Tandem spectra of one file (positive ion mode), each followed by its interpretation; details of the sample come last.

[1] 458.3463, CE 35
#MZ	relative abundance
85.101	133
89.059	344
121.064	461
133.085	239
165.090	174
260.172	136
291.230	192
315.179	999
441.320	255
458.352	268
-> [M+NH4]+ of C25H44O6; a weak lead is CCCCCCCCCc1ccc(OCCOCCOCCOCCOCCO)cc1 or something close to it. tR 1.8 min.
Chance of each structure for C25H44O6 [M+NH4]+: CCCCCCC(C)(C)c1ccc(OCCOCCOCCOCCOCCO)cc1, p=0.28 | CCCCCCCCCc1ccc(OCCOCCOCCOCCOCCO)cc1, p=0.14 | something else, p=0.58
Annotated peaks: 85.101 C6H13+ | 121.064 C8H9O+ | 165.090 C10H13O2+ | 315.179 C16H27O6+ | 441.320 C25H45O6+ loss of NH3

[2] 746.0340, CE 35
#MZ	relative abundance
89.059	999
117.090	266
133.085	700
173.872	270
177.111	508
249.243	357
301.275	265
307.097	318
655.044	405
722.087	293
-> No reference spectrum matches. No formula scored well. The spectrum may be mixed. tR 2.1 min.

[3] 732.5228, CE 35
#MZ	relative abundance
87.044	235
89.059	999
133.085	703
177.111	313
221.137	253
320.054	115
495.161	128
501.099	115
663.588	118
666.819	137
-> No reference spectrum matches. Candidate ion formulas, none certain: C39H74NO11+ (score 0.74, explains 64%). tR 2.1 min.

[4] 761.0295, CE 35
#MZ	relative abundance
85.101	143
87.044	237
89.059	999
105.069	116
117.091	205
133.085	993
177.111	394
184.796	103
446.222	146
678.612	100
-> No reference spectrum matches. No formula scored well. The spectrum may be mixed. tR 2.1 min.

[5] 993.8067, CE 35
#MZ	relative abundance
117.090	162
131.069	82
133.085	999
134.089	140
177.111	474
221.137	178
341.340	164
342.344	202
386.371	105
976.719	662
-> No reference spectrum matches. No formula scored well. tR 1.8 min.

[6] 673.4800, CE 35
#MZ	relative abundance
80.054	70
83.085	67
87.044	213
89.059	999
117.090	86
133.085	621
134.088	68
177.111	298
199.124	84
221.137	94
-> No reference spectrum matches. Candidate ion formulas, none certain: C37H70O8P+ (score 0.15, explains 76%). The spectrum may be mixed. tR 2.0 min.

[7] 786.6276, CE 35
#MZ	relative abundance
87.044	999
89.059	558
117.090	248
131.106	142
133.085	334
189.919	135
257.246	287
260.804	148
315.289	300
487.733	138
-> Tentative composition C41H88NO12+. tR 1.7 min.
Annotated peaks: 87.044 C4H7O2+ | 117.090 C6H13O2+ | 131.106 C7H15O2+ | 257.246 C16H33O2+ | 315.289 C19H39O3+

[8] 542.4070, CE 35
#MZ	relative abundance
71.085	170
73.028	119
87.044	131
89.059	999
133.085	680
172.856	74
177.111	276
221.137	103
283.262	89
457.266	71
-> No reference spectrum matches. No formula scored well. tR 1.9 min.

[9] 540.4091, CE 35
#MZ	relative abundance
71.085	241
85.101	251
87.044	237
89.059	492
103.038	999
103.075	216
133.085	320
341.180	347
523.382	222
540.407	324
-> [M+NH4]+ of C27H54O9; a weak lead is CCCCCCCCCCCCCOCCOCCOCCOCCOCCOCCOCC(=O)O or something close to it. tR 2.1 min.
Chance of each structure for C27H54O9 [M+NH4]+: CCCCCCCCCCCCCOCCOCCOCCOCCOCCOCCOCC(=O)O, p=0.59 | something else, p=0.41
Annotated peaks: 71.085 C5H11+ | 85.101 C6H13+ | 87.044 C4H7O2+ | 89.059 C4H9O2+ | 103.038 C4H7O3+ | 103.075 C5H11O2+ | 133.085 C6H13O3+ | 341.180 C14H29O9+ | 523.382 C27H55O9+ loss of NH3 | 540.407 C27H58NO9+ (precursor)

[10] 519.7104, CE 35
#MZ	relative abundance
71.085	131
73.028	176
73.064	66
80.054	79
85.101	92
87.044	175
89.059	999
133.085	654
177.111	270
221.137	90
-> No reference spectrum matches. No formula scored well. tR 1.9 min.

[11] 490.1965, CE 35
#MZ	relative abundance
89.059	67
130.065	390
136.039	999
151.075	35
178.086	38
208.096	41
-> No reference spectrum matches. Candidate ion formulas, none certain: C22H33N3NaO6S+ (score 0.26, explains 80%). tR 2.0 min.

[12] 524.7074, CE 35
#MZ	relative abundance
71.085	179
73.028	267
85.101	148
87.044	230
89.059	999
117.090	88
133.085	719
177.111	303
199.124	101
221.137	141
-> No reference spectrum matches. No formula scored well. The spectrum may be mixed. tR 1.9 min.

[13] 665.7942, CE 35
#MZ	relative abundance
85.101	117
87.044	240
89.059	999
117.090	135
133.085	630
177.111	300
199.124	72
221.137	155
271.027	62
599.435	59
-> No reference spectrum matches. No formula scored well. tR 2.0 min.

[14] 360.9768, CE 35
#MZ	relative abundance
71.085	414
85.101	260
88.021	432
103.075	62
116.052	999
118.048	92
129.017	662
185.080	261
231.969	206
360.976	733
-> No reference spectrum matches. No formula scored well. The spectrum may be mixed. tR 1.7 min.

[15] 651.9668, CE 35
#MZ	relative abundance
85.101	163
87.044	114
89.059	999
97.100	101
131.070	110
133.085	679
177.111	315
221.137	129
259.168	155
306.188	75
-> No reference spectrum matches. No formula scored well. tR 1.9 min.

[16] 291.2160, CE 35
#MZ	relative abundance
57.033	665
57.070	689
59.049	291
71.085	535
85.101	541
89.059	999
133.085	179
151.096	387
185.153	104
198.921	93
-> Ion C15H31O5+, likely [M+H]+ of C15H30O5; structure open. The spectrum may be mixed. tR 1.8 min.
Annotated peaks: 57.033 C3H5O+ | 57.070 C4H9+ | 59.049 C3H7O+ | 71.085 C5H11+ | 85.101 C6H13+ | 89.059 C4H9O2+ | 133.085 C6H13O3+ | 151.096 C6H15O4+ | 185.153 C11H21O2+

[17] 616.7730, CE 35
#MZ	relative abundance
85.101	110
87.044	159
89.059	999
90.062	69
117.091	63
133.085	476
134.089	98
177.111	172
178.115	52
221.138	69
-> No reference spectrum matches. No formula scored well. The spectrum may be mixed. tR 1.9 min.

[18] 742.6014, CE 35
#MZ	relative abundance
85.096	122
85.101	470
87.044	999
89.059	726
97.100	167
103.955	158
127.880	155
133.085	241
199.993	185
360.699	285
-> Tentative composition C39H84NO11+. The call may need more than this one scan. tR 1.7 min.
Annotated peaks: 85.101 C6H13+ | 87.044 C4H7O2+ | 97.100 C7H13+

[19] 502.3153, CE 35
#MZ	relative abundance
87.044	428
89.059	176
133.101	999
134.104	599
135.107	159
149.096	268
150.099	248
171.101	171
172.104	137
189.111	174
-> Likely CCCc1ccc(C2OC(C(O)CO)C3OC(c4ccc(CCC)cc4)OC(CCC)C3O2)cc1 (C29H40O6, [M+NH4]+). tR 1.7 min.
Chance of each structure for C29H40O6 [M+NH4]+: CCCc1ccc(C2OC(C(O)CO)C3OC(c4ccc(CCC)cc4)OC(CCC)C3O2)cc1, p=0.74 | something else, p=0.26
Annotated peaks: 87.044 C4H7O2+ | 133.101 C10H13+ | 149.096 C10H13O+ | 171.101 C9H15O3+ | 189.111 C9H17O4+

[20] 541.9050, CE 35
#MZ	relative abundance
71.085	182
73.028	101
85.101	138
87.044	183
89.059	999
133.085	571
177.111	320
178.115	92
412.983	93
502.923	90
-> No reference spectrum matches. No formula scored well. The spectrum may be mixed. tR 1.9 min.

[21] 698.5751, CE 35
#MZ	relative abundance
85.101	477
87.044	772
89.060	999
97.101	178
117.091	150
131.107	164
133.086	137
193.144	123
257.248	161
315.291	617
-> Tentative composition C37H80NO10+. tR 1.7 min.
Annotated peaks: 85.101 C6H13+ | 87.044 C4H7O2+ | 97.101 C7H13+ | 117.091 C6H13O2+ | 131.107 C7H15O2+ | 315.291 C22H37N+•

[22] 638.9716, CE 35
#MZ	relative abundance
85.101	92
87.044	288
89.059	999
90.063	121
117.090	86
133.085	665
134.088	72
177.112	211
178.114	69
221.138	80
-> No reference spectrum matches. No formula scored well. The spectrum may be mixed. tR 1.8 min.

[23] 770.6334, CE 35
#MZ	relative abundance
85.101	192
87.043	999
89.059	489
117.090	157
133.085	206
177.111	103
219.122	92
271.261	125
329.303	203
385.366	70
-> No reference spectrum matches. No formula scored well. The spectrum may be mixed. tR 1.7 min.

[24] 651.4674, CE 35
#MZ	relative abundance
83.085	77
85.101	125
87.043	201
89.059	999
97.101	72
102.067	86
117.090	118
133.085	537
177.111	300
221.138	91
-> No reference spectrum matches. Candidate ion formulas, none certain: C35H63N4O7+ (score 0.11, explains 67%). tR 2.0 min.

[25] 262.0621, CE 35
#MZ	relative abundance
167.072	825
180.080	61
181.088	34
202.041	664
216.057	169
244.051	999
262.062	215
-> Likely 3-(4-chlorophenyl)-3-pyridin-2-ylpropanoic acid, O=C(O)CC(c1ccc(Cl)cc1)c1ccccn1 (C14H12ClNO2, [M+H]+). tR 1.9 min.
Chance of each structure for C14H12ClNO2 [M+H]+: 3-(4-chlorophenyl)-3-pyridin-2-ylpropanoic acid, O=C(O)CC(c1ccc(Cl)cc1)c1ccccn1, p=0.79 | something else, p=0.21
Annotated peaks: 167.072 C12H9N+• | 180.080 C13H10N+ loss of CH3ClO2 | 202.041 C12H9ClN+ (*C(c1ccc(Cl)cc1)c1ccccn1) | 216.057 C13H11ClN+ loss of CH2O2 | 244.051 C14H11ClNO+ loss of H2O | 262.062 C14H13ClNO2+ (precursor)

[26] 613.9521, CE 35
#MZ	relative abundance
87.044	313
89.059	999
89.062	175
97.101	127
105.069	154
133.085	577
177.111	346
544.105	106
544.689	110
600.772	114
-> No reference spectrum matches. No formula scored well. tR 1.9 min.

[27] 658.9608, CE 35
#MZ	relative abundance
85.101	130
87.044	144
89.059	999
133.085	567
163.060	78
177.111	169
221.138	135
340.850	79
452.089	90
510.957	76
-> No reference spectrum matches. No formula scored well. The spectrum may be mixed. tR 2.0 min.

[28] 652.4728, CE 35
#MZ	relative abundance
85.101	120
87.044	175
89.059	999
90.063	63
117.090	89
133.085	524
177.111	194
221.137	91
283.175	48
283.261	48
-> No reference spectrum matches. No formula scored well. tR 2.0 min.

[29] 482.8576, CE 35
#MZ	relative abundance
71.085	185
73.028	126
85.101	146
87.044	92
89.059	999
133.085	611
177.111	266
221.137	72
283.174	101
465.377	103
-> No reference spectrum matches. No formula scored well. The spectrum may be mixed. tR 1.8 min.

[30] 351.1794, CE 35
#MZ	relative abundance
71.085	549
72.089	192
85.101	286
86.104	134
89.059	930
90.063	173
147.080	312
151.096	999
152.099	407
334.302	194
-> Tentative composition C19H27O6+. The call may need more than this one scan. The spectrum may be mixed. tR 1.8 min.
Annotated peaks: 71.085 C5H11+ | 85.101 C6H13+ | 89.059 C4H9O2+ | 147.080 C10H11O+ | 151.096 C6H15O4+

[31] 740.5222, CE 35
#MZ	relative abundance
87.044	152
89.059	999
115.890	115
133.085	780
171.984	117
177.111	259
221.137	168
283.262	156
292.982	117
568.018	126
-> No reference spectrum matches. No formula scored well. tR 2.1 min.

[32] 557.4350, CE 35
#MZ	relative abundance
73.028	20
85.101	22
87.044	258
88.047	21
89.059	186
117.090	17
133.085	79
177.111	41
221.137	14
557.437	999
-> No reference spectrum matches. No formula scored well. The spectrum may be mixed. tR 1.7 min.

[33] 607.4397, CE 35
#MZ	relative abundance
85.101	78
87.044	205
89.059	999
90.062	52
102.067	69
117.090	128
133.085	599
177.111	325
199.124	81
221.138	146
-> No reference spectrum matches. Candidate ion formulas, none certain: C32H63O10+ (score 0.80, explains 79%). Top candidate: [M+H]+ of C32H62O10. Assuming C32H63O10+: peaks explained: 221.138 C10H21O5+, 177.111 C8H17O4+, 133.085 C6H13O3+, 117.090 C6H13O2+, 89.059 C4H9O2+, 87.044 C4H7O2+, 85.101 C6H13+. tR 2.0 min.

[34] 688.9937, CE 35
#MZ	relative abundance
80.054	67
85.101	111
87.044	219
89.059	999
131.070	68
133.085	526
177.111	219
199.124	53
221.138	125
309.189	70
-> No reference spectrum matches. No formula scored well. tR 2.0 min.

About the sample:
Organism: Homo sapiens
Acquired on: Obitrap ID-X Tribrid
Study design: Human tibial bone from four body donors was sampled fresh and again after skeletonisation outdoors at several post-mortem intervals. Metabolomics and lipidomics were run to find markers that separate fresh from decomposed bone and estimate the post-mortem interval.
Decomposition stage: Skeletonised
Time: 219 days post-mortem
Clinical group: deceased body donor
Method: HILIC, positive ESI, metabolomics
Material: tibial bone
Project: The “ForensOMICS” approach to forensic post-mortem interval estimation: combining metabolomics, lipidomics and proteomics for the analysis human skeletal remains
